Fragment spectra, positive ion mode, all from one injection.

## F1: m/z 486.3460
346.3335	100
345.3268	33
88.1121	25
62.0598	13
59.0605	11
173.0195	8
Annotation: Mass differences fit C2H8NO4P to 345.3268. Fragments with one fitting formula: 88.1121 C5H14N+, 62.0598 C2H8NO+, 59.0605 C2H7N2+. Formula: undetermined. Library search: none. The spectrum may be mixed. tR 209 s. CE 30.

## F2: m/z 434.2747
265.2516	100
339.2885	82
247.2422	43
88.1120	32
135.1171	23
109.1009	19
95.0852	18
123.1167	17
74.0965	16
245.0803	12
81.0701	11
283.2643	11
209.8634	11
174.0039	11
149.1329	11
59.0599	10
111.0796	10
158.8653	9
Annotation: Fragments with one fitting formula: 135.1171 C10H15+, 123.1167 C9H15+, 109.1009 C8H13+, 95.0852 C7H11+, 88.1120 C5H14N+, 81.0701 C6H9+, 74.0965 C4H12N+, 59.0599 C2H7N2+. Formula: undetermined. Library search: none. The spectrum may be mixed. tR 209 s. CE 30.

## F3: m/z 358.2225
266.2553	100
135.1167	96 "C10H15+"
97.1008	78 "C7H13+"
121.1013	69 "C9H13+"
88.1119	67 "C5H14N+"
340.2924	66
83.0854	65 "C6H11+"
265.2520	60
95.0856	56 "C7H11+"
248.2459	56
57.0698	53 "C4H9+"
247.2443	53
69.0695	52 "C5H9+"
122.1044	46
165.1658	44
71.0855	40 "C5H11+"
97.0646	39 "C6H9O+"
93.0704	39 "C7H9+"
109.1013	38 "C8H13+"
111.0799	37 "C7H11O+"
149.1330	35 "C11H17+"
139.1126	34
133.1302	34
Annotation: Tentative composition C18H32NO6+. This scan alone may not settle the call. The spectrum may be mixed. tR 209 s. CE 30.

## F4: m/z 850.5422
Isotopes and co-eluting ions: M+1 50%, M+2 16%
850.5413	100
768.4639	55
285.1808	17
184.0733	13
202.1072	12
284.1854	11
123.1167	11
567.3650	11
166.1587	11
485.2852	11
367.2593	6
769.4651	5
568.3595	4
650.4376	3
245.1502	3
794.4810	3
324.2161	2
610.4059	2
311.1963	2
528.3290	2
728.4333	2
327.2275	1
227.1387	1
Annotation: Fragments with one fitting formula: 166.1587 C11H20N+, 123.1167 C9H15+. Formula: undetermined. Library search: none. tR 209 s. CE 30.

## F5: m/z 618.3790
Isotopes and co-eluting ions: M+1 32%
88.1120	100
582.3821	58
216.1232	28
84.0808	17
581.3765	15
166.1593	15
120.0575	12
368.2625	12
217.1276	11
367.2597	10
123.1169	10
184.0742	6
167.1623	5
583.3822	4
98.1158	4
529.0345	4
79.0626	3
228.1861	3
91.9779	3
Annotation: Fragments with one fitting formula: 123.1169 C9H15+, 88.1120 C5H14N+, 84.0808 C5H10N+. Possible markers: 84.0808 (lysine or pipecolate immonium). Formula: undetermined. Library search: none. tR 209 s. CE 30.

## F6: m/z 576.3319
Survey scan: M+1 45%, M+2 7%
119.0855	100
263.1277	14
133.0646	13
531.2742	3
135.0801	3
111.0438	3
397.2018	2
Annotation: Formula candidates: C35H46NO6+ 0.88. Assuming C35H46NO6+: peaks explained: 263.1277 C15H19O4+, 133.0646 C9H9O+, 119.0855 C9H11+. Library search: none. tR 209 s. CE 30.

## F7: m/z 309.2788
95.0858	100 "C7H11+"
149.1326	95 "C11H17+ (loss of C9H20O2)"
123.1167	90 "C9H15+ (loss of C11H22O2)"
109.1012	82 "C8H13+"
123.0800	72 "C8H11O+ (loss of C12H26O)"
68.0343	66
Annotation: Tentative composition C20H37O2+. The spectrum may be mixed. tR 209 s. CE 30.

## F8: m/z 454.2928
88.1121	100 "C5H14N+"
184.0737	38 "C5H15NO4P+"
61.0606	33
89.8437	33
92.4137	33
131.7437	31
Annotation: Probably LPC 13:0, C21H44NO7P, as [M+H]+. The spectrum may be mixed. tR 209 s. CE 30.

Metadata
Sample origin: Caenorhabditis elegans
MS platform: Thermo Orbitrap ID-X Tribrid
Study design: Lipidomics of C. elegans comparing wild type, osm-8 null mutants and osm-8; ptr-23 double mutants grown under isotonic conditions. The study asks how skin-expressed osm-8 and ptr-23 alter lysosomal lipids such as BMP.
Sample metadata: medium: NGM plates with OP50, 51 mM NaCl; genotype: wild type; method: positive mode lipidomics, C18; material: whole worms (day 1 adults); time: day 1 adult
Data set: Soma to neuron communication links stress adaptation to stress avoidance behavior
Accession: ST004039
